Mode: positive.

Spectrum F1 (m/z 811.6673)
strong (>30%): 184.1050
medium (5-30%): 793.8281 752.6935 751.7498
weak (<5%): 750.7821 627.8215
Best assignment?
Ion formula probably C47H92N2O6P+. This scan alone may not settle the call. Some main peaks are unassigned, so the spectrum may be mixed. It comes off at 22.8 min.

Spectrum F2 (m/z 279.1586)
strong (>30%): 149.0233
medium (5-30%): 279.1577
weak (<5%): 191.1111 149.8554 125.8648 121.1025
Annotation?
C16H23O4+; most likely C16H22O4 as [M+H]+. No structure assigned. It comes off at 22.7 min.
Possible structures for C16H22O4 [M+H]+ (probability): Dibutyl phthalate, CCCCOC(=O)c1ccccc1C(=O)OCCCC 32%; Diisobutyl phthalate, CC(C)COC(=O)c1ccccc1C(=O)OCC(C)C 8%; Octyl hydrogen phthalate, CCCCCCCCOC(=O)c1ccccc1C(=O)O 7%; other 53%
Peaks: 149.0233 C8H5O3+; 279.1577 precursor

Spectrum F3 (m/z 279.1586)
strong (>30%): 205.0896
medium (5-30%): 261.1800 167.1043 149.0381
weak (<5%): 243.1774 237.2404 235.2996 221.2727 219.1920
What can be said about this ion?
Ion formula probably C16H23O4+. Some main peaks are unassigned, so the spectrum may be mixed. It comes off at 22.7 min.

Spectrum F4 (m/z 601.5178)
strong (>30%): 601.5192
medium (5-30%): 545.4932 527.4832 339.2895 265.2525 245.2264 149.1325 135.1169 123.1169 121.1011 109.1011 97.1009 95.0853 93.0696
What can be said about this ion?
C39H69O4+; most likely C39H70O5 as [M+H-H2O]+. No structure assigned. It comes off at 22.8 min.
Peaks: 93.0696 C7H9+; 95.0853 C7H11+; 97.1009 C7H13+; 109.1011 C8H13+; 121.1011 C9H13+; 123.1169 C9H15+; 135.1169 C10H15+; 149.1325 C11H17+; 245.2264 C18H29+; 265.2525 C18H33O+; 339.2895 C21H39O3+; 527.4832 C36H63O2+; 545.4932 C36H65O3+; 601.5192 precursor

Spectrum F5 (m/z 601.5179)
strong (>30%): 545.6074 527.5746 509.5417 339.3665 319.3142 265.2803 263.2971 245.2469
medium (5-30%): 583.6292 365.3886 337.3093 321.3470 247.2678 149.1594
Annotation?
Ion formula probably C39H69O4+. This scan alone may not settle the call. Some main peaks are unassigned, so the spectrum may be mixed. It comes off at 22.7 min.

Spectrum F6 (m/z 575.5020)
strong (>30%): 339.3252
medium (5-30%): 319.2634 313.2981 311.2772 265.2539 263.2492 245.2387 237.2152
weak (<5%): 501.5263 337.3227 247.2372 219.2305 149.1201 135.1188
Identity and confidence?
Ion formula probably C37H67O4+. It comes off at 22.6 min.
Peaks: 319.2634 C21H35O2+; 339.3252 C22H43O2+

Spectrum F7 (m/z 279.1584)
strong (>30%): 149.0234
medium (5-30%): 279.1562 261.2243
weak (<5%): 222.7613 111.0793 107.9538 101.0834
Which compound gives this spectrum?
Tentatively Dibutyl phthalate, CCCCOC(=O)c1ccccc1C(=O)OCCCC or a related isomer (C16H22O4, [M+H]+). Class: Benzene and substituted derivatives. It comes off at 22.8 min.
Possible structures for C16H22O4 [M+H]+ (probability): Dibutyl phthalate, CCCCOC(=O)c1ccccc1C(=O)OCCCC 51%; Diisobutyl phthalate, CC(C)COC(=O)c1ccccc1C(=O)OCC(C)C 7%; MEHP, CCCCC(CC)COC(=O)c1ccccc1C(=O)O 5%; other 37%
Peaks: 149.0234 C8H5O3+; 279.1562 precursor

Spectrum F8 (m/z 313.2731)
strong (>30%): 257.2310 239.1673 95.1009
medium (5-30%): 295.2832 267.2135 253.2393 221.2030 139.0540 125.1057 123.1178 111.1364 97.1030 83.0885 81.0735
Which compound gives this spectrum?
Composition C19H37O3+; not identified further. This scan alone may not settle the call. Some main peaks are unassigned, so the spectrum may be mixed. It comes off at 22.9 min.

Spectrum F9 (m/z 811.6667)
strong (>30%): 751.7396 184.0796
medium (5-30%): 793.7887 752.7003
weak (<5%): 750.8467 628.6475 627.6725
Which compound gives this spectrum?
Ion formula probably C47H92N2O6P+. This scan alone may not settle the call. Some main peaks are unassigned, so the spectrum may be mixed. It comes off at 22.6 min.

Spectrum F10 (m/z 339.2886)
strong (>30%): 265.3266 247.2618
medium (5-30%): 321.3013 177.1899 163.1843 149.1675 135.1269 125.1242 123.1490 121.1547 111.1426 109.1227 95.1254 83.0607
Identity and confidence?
Ion formula probably C21H39O3+. This scan alone may not settle the call. Some main peaks are unassigned, so the spectrum may be mixed. It comes off at 22.7 min.

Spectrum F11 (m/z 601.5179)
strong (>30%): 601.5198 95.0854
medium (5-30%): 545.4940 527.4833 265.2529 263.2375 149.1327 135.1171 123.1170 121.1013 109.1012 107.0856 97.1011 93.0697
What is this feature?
Ion formula probably C39H69O4+. It comes off at 22.7 min.
Peaks: 93.0697 C7H9+; 95.0854 C7H11+; 97.1011 C7H13+; 107.0856 C8H11+; 109.1012 C8H13+; 121.1013 C9H13+; 123.1170 C9H15+; 135.1171 C10H15+; 149.1327 C11H17+; 263.2375 C18H31O+; 265.2529 C18H33O+; 527.4833 C36H63O2+; 545.4940 C36H65O3+; 601.5198 precursor

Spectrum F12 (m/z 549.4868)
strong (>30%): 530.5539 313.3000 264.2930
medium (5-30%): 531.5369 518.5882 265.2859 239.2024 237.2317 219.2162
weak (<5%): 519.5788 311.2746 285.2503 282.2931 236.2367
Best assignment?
Composition C35H65O4+; not identified further. This scan alone may not settle the call. Some main peaks are unassigned, so the spectrum may be mixed. It comes off at 22.6 min.

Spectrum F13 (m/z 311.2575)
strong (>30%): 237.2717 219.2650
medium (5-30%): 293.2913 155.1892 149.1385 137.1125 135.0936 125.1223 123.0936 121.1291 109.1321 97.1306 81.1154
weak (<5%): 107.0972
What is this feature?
Composition C19H35O3+; not identified further. This scan alone may not settle the call. Some main peaks are unassigned, so the spectrum may be mixed. It comes off at 22.5 min.

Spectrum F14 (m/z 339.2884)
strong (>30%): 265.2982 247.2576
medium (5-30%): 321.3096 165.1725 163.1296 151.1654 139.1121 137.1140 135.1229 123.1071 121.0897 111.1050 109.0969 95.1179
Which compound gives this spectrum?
Composition C21H39O3+; not identified further. This scan alone may not settle the call. Some main peaks are unassigned, so the spectrum may be mixed. It comes off at 22.6 min.

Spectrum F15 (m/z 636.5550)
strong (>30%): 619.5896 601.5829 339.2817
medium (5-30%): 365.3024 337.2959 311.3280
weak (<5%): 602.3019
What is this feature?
Likely inorganic or metal-containing ion. It comes off at 22.6 min.

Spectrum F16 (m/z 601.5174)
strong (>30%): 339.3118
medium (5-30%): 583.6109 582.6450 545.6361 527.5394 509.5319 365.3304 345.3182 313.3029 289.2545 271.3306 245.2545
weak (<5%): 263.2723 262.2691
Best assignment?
Ion formula probably C39H69O4+. Some main peaks are unassigned, so the spectrum may be mixed. It comes off at 23.0 min.

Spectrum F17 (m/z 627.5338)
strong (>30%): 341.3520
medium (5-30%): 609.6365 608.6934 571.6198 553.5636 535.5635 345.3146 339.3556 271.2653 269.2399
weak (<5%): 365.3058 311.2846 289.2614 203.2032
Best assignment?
Composition C41H71O4+; not identified further. This scan alone may not settle the call. Some main peaks are unassigned, so the spectrum may be mixed. It comes off at 23.0 min.

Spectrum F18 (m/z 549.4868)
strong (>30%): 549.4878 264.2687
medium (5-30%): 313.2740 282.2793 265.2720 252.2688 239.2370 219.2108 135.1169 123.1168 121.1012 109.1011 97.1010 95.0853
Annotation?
Composition C35H65O4+; not identified further. It comes off at 22.6 min.

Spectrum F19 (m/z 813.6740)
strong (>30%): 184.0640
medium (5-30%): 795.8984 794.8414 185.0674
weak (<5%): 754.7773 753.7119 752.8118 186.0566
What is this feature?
Tentatively the lipid SM 42:3;O2 (C47H91N2O6P, [M+H]+). What was isolated is the M+2 isotope of that ion. It comes off at 22.7 min.

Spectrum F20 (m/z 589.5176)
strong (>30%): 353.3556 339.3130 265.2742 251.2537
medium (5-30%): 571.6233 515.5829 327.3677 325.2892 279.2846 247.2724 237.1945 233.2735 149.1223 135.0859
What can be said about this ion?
Composition C38H69O4+; not identified further. This scan alone may not settle the call. Some main peaks are unassigned, so the spectrum may be mixed. It comes off at 23.1 min.

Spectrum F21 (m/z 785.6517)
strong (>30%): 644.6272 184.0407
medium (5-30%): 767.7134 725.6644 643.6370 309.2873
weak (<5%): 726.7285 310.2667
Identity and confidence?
Ion formula probably C45H90N2O6P+. It comes off at 22.8 min.

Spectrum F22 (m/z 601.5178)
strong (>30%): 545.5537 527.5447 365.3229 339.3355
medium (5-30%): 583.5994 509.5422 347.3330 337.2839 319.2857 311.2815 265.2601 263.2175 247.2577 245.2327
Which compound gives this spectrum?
Ion formula probably C39H69O4+. Some main peaks are unassigned, so the spectrum may be mixed. It comes off at 22.8 min.

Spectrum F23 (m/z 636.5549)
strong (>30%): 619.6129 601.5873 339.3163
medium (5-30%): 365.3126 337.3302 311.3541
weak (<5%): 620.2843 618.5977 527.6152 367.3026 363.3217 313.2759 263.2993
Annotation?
Likely inorganic or metal-containing ion. It comes off at 22.8 min.

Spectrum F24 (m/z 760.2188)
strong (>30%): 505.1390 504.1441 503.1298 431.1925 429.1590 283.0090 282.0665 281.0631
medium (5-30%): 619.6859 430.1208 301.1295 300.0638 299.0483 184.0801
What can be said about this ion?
Likely siloxane background ion. This scan alone may not settle the call. It comes off at 22.9 min.

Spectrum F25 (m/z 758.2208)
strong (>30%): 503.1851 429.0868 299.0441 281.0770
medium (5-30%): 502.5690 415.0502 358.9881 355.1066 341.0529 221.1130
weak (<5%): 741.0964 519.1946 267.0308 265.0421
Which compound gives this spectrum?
Likely siloxane background ion. This scan alone may not settle the call. It comes off at 22.9 min.

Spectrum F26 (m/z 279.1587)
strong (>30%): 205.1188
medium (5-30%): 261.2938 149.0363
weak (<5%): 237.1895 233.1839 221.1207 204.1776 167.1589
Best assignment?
Composition C16H23O4+; not identified further. This scan alone may not settle the call. Some main peaks are unassigned, so the spectrum may be mixed. It comes off at 23.1 min.

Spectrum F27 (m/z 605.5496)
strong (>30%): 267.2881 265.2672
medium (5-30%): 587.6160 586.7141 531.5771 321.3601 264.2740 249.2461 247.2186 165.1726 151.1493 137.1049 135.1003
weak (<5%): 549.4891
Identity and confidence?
Composition C39H73O4+; not identified further. This scan alone may not settle the call. Some main peaks are unassigned, so the spectrum may be mixed. It comes off at 22.5 min.

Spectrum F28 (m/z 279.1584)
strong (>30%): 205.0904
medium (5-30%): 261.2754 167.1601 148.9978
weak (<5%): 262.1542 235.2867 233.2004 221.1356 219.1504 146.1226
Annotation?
Ion formula probably C16H23O4+. Some main peaks are unassigned, so the spectrum may be mixed. It comes off at 22.8 min.

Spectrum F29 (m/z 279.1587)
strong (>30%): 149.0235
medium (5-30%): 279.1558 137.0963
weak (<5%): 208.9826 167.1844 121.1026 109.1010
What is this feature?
Tentatively Dibutyl phthalate, CCCCOC(=O)c1ccccc1C(=O)OCCCC or a related isomer (C16H22O4, [M+H]+). Class: Benzene and substituted derivatives. It comes off at 23.1 min.
Possible structures for C16H22O4 [M+H]+ (probability): Dibutyl phthalate, CCCCOC(=O)c1ccccc1C(=O)OCCCC 51%; Diisobutyl phthalate, CC(C)COC(=O)c1ccccc1C(=O)OCC(C)C 7%; MEHP, CCCCC(CC)COC(=O)c1ccccc1C(=O)O 5%; other 37%
Peaks: 137.0963 C9H13O+; 149.0235 C8H5O3+; 279.1558 precursor

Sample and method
Source: Homo sapiens
Acquired on: LTQ Orbitrap Velos
Sample metadata: method: lipidomics LC-MS/MS positive mode, LTQ Orbitrap Velos; treatment: Ebola virus infection; material: hepatocarcinoma cell line cells; time: 72 h; extract: chloroform/methanol lipid phase (MPLEx)
Title: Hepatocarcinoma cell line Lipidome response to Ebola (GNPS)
